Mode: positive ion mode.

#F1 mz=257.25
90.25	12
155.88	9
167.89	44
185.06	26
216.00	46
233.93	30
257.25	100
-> Ion formula probably C16H33O2+. This scan alone may not settle the call. Eluted at 1.4 min.

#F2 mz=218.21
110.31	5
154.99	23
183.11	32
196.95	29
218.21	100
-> Ion formula probably C12H28NO2+. This scan alone may not settle the call. Eluted at 3.2 min.

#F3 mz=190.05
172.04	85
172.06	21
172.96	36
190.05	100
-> Likely formula C10H7NO3 ([M+H]+, ion C10H8NO3+). This scan alone may not settle the call. Eluted at 2.7 min.
Chance of each structure for C10H7NO3 [M+H]+: 4-oxo-1H-quinoline-3-carboxylic acid, O=C(O)c1cnc2ccccc2c1O, p=0.31; O=C(O)c1cc2ccccc2[nH]c1=O, p=0.04; 8-hydroxyquinoline-7-carboxylic acid, O=C(O)c1ccc2cccnc2c1O, p=0.03; not listed, p=0.62

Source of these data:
MS platform: maXis
Study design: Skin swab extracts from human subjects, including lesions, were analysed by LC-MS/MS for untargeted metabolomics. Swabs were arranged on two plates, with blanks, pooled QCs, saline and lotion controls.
This injection: run type: blank
Data set: skin swabs
